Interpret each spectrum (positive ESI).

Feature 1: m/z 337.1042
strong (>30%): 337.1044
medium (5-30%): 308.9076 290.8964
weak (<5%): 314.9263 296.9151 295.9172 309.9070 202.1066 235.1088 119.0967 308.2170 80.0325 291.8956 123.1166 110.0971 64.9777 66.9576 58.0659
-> Ion formula C18H18NaO5+; adduct and structure open. Another ion of the same compound would help confirm this. Elutes at 2.2 min.

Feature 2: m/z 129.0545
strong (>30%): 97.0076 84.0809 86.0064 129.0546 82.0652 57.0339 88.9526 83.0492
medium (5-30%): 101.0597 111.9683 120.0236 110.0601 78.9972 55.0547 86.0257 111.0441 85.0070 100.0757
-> Precursor loses H2O to 111.0441, CO to 101.0597, CH2O2 to 83.0492, C2H2O3 to 55.0547. Small ions: 111.0441 C6H7O2+, 101.0597 C5H9O2+, 83.0492 C5H7O+, 57.0339 C3H5O+, 55.0547 C4H7+. Elutes at 2.2 min.

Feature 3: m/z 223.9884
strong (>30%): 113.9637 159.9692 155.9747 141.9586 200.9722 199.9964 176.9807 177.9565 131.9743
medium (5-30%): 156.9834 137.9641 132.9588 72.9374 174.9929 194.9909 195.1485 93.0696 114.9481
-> Reads as inorganic or metal-containing ion. Estimated probability 0.80. Elutes at 2.2 min.

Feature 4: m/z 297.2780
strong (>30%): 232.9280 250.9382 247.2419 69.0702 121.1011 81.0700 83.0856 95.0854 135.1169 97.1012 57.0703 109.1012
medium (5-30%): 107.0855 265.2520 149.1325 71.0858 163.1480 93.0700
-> Ion formula C19H37O2+; adduct and structure open. Estimated probability 0.93. Elutes at 2.2 min.
Peak assignments: 265.2520 = C18H33O+ (loss of CH4O) | 247.2419 = C18H31+ (loss of CH6O2) | 163.1480 = C12H19+ | 149.1325 = C11H17+ | 135.1169 = C10H15+ | 121.1011 = C9H13+ | 109.1012 = C8H13+ | 107.0855 = C8H11+ | 97.1012 = C7H13+ | 95.0854 = C7H11+ | 93.0700 = C7H9+ | 83.0856 = C6H11+ | 81.0700 = C6H9+ | 71.0858 = C5H11+ | 69.0702 = C5H9+ | 57.0703 = C4H9+

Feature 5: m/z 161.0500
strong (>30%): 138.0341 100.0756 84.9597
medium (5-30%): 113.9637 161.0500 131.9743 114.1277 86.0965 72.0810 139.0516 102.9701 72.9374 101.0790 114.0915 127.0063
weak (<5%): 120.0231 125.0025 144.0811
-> Small ions: 100.0756 C5H10NO+. Elutes at 2.2 min.

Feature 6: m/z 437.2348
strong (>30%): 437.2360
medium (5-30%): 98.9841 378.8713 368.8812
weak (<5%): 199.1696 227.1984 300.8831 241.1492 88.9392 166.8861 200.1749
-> Ion formula C18H38NaO10+; adduct and structure open. Another ion of the same compound would help confirm this. Elutes at 2.2 min.

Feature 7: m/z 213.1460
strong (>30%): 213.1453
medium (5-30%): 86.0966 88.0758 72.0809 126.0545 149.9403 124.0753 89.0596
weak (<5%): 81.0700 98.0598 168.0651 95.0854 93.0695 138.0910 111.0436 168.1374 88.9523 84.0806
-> Small ions: 89.0596 C4H9O2+. Often a marker: 89.0596 (polyethylene glycol unit); isomers are possible. Elutes at 2.2 min.

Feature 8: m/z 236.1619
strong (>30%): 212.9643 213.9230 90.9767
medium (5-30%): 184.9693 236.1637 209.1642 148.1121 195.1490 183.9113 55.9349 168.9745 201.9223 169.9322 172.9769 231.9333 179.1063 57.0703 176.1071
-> Small ions: 57.0703 C4H9+. Elutes at 2.2 min.

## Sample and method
Instrument: Q Exactive
Study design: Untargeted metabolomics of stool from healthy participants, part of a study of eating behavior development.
Run type: blank
Method: C18 RP-UHPLC, Q Exactive, positive mode
Project: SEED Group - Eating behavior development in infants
Tags: Metabolomics
